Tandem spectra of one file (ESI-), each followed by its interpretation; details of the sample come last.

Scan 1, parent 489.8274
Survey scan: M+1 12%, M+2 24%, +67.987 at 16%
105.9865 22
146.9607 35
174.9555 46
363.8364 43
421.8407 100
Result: Likely inorganic or metal-containing ion. Retention time: 69 s. CE 40.

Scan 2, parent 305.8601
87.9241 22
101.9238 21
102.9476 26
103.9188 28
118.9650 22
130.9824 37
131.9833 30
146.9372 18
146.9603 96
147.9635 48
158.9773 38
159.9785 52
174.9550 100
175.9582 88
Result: Likely inorganic or metal-containing ion. The spectrum may be mixed. Retention time: 68 s. CE 40.

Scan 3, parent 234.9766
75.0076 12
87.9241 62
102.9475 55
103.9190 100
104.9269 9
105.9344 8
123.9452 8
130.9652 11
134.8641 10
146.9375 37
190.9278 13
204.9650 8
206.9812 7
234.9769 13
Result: Likely inorganic or metal-containing ion. The spectrum may be mixed. Retention time: 68 s. CE 40.

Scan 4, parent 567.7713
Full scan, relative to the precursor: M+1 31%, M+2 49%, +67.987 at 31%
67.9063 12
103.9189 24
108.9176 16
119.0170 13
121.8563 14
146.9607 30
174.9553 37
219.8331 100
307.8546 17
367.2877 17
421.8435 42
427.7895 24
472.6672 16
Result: Likely inorganic or metal-containing ion. Retention time: 69 s. CE 40.

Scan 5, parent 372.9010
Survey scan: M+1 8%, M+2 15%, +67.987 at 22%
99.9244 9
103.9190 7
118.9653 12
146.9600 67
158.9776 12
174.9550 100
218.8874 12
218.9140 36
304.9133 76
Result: Likely inorganic or metal-containing ion. Retention time: 68 s. CE 40.

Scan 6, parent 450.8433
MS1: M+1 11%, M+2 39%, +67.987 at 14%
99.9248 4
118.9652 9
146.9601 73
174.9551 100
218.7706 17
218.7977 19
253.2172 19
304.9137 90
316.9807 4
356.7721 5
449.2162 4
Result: Likely inorganic or metal-containing ion. Retention time: 69 s. CE 40.

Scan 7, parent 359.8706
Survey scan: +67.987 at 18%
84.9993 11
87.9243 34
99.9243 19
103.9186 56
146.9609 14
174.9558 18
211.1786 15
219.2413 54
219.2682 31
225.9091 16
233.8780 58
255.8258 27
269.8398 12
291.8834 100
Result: Likely inorganic or metal-containing ion. Retention time: 68 s. CE 40.

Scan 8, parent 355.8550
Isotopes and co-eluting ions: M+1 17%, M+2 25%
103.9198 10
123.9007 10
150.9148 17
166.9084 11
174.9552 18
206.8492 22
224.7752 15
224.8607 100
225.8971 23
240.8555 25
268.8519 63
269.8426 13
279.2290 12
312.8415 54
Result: Likely inorganic or metal-containing ion. Retention time: 70 s. CE 40.

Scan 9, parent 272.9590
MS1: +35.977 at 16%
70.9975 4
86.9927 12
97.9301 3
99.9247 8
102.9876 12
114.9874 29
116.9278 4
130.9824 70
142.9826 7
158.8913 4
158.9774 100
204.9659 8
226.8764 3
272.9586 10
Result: Likely inorganic or metal-containing ion. Retention time: 68 s. CE 40.

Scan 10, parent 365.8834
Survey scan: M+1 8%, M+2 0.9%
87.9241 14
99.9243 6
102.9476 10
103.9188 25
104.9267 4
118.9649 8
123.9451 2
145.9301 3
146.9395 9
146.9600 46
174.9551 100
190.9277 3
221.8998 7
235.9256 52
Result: Likely inorganic or metal-containing ion. Retention time: 69 s. CE 40.

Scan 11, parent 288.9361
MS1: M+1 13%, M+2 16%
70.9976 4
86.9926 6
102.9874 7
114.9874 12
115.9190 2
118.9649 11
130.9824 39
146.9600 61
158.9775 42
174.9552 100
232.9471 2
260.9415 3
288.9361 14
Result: Likely inorganic or metal-containing ion. Retention time: 68 s. CE 40.

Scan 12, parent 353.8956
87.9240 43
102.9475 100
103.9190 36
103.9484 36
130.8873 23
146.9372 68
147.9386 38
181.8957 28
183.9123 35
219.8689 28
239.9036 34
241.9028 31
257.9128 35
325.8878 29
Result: Likely inorganic or metal-containing ion. The spectrum may be mixed. Retention time: 70 s. CE 40.

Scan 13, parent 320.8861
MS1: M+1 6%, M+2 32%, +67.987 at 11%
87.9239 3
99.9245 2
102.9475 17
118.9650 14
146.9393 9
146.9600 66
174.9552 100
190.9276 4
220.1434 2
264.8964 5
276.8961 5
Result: Likely inorganic or metal-containing ion. Retention time: 68 s. CE 40.

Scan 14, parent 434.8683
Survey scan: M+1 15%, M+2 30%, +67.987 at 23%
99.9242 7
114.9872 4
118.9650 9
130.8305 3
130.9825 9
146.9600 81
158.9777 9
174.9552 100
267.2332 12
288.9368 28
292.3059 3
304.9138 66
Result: Likely inorganic or metal-containing ion. Retention time: 68 s. CE 40.

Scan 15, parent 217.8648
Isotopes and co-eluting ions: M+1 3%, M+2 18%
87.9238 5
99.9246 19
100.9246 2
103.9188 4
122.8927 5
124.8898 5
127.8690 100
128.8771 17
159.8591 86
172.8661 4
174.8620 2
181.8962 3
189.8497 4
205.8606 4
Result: Likely inorganic or metal-containing ion. Retention time: 70 s. CE 40.

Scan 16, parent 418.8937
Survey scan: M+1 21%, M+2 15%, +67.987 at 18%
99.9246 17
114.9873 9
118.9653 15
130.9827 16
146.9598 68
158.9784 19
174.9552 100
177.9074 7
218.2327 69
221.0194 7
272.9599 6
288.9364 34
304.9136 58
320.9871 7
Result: Likely inorganic or metal-containing ion. Retention time: 69 s. CE 40.

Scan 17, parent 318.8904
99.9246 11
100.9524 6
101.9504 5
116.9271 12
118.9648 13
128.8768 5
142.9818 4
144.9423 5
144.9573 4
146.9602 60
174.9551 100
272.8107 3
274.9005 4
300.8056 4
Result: Likely inorganic or metal-containing ion. Retention time: 68 s. CE 40.

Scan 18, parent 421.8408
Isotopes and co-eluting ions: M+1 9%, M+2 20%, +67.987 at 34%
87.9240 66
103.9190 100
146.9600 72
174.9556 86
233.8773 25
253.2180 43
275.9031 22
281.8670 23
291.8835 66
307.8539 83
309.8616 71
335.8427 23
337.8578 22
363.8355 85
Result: Likely inorganic or metal-containing ion. Retention time: 68 s. CE 40.

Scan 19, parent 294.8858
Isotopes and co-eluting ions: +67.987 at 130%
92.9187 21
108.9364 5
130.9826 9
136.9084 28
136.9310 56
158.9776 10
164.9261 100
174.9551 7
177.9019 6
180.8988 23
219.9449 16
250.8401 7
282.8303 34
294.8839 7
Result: Likely inorganic or metal-containing ion. Retention time: 68 s. CE 40.

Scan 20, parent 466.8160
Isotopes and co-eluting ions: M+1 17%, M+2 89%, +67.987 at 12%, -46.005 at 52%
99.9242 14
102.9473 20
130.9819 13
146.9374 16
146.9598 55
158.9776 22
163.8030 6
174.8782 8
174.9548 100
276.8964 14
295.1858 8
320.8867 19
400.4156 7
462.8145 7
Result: Likely inorganic or metal-containing ion. Retention time: 70 s. CE 40.

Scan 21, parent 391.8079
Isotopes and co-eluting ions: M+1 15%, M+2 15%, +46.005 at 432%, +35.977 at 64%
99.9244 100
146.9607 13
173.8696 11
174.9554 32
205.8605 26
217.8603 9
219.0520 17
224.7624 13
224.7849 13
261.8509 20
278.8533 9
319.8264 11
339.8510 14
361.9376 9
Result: Likely inorganic or metal-containing ion. Retention time: 68 s. CE 40.

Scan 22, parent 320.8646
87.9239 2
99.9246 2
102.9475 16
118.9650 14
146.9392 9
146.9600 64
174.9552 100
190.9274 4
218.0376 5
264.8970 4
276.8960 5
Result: Likely inorganic or metal-containing ion. The spectrum may be mixed. Retention time: 67 s. CE 40.

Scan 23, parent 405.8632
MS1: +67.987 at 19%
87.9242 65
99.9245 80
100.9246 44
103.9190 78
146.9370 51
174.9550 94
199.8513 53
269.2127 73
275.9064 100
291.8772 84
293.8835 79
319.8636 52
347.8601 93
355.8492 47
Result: Likely inorganic or metal-containing ion. Retention time: 68 s. CE 40.

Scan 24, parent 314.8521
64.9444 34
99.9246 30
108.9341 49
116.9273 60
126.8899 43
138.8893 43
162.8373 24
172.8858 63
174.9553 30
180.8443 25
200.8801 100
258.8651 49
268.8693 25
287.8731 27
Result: Likely inorganic or metal-containing ion. The spectrum may be mixed. Retention time: 70 s. CE 40.

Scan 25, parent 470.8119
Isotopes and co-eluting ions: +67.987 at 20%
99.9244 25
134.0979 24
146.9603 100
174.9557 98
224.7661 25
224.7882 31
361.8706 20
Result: Likely inorganic or metal-containing ion. Retention time: 70 s. CE 40.

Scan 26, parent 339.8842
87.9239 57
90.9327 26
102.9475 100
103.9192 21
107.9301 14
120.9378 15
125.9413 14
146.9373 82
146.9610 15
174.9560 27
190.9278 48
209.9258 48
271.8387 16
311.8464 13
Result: Likely inorganic or metal-containing ion. The spectrum may be mixed. Retention time: 68 s. CE 40.

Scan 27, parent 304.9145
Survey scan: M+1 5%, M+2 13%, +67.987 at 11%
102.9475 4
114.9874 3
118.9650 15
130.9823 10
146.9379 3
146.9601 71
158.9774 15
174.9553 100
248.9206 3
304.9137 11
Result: Likely inorganic or metal-containing ion. Retention time: 68 s. CE 40.

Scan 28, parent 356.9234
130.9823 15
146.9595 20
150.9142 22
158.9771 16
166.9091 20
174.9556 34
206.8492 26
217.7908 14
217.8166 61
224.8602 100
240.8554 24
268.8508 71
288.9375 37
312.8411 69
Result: Likely inorganic or metal-containing ion. The spectrum may be mixed. Retention time: 69 s. CE 40.

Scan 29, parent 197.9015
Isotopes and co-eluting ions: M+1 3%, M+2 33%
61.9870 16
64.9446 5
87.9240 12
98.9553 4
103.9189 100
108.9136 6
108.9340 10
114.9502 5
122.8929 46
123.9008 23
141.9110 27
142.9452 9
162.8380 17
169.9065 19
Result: Likely inorganic or metal-containing ion. Retention time: 69 s. CE 40.

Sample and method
Source: Edwardsiella tarda
Acquired on: Agilent 6470A
Time: 5 h
Treatment: control (no arginine)
Medium: M9 minimal medium
Strain: ATCC 15947
Material: Bacterial cells
Run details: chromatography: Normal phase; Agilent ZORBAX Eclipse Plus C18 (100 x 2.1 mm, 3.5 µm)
Data set: Impact of Exogenous Arginine Addition on the Bacterial Metabolome
